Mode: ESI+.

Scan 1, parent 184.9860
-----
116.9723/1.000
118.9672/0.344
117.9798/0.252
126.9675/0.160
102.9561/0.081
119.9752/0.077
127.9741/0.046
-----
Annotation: Reads as inorganic or metal-containing ion. (p = 0.80). Elutes at 11.1 min.

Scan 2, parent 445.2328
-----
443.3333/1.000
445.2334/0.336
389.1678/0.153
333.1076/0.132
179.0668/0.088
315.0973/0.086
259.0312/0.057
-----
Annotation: Ion formula probably C20H39NaO7P+. Some main peaks are unassigned, so the spectrum may be mixed. Elutes at 11.3 min.

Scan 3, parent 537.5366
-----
282.2800/1.000 <C18H36NO+>
299.3071/0.225 <C18H39N2O+>
283.2832/0.209
281.2963/0.153 <C18H37N2+>
381.7991/0.096
336.8035/0.073
426.7958/0.066
318.7920/0.049
363.7913/0.042
-----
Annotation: [M+H]+ of C34H68N2O2; a weak lead is N-[2-(hexadecanoylamino)ethyl]hexadecanamide, CCCCCCCCCCCCCCCC(=O)NCCNC(=O)CCCCCCCCCCCCCCC or something close to it. Likely class: Fatty Acyls. (p = 0.66). Elutes at 11.3 min.
Chance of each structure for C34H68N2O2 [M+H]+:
N-[2-(hexadecanoylamino)ethyl]hexadecanamide, CCCCCCCCCCCCCCCC(=O)NCCNC(=O)CCCCCCCCCCCCCCC: 0.66
something else: 0.34

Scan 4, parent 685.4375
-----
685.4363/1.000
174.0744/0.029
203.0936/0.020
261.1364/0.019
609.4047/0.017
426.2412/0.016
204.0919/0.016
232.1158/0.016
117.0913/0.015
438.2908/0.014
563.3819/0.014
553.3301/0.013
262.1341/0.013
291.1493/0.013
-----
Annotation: Ion formula probably C42H63NaO4P+. Another ion of the same compound would help confirm this. (p = 0.82). Elutes at 11.4 min.

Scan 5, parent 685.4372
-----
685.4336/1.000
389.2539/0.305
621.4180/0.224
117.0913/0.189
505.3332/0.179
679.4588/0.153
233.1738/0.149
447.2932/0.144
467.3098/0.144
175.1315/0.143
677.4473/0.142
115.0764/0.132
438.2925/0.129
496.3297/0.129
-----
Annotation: Ion formula probably C42H63NaO4P+. Another ion of the same compound would help confirm this. Elutes at 11.4 min.

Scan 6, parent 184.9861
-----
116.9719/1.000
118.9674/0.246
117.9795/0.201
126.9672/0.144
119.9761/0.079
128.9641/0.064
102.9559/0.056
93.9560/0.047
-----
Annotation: Reads as inorganic or metal-containing ion. (p = 0.80). Elutes at 11.8 min.

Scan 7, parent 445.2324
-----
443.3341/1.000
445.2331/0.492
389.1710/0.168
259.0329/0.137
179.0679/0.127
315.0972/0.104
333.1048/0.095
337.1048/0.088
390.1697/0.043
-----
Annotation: Ion formula probably C20H39NaO7P+. Elutes at 11.8 min.

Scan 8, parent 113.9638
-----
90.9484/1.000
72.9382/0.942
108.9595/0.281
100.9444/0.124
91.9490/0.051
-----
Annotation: Reads as inorganic or metal-containing ion. (p = 0.80). Elutes at 12.4 min.

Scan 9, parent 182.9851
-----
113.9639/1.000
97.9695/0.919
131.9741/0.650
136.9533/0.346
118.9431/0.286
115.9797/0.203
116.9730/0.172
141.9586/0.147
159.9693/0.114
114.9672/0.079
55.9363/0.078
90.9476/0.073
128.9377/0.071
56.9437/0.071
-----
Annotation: Reads as inorganic or metal-containing ion. (p = 0.80). Elutes at 12.5 min.

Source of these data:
Organism: Homo sapiens
Instrument: maXis
Preparation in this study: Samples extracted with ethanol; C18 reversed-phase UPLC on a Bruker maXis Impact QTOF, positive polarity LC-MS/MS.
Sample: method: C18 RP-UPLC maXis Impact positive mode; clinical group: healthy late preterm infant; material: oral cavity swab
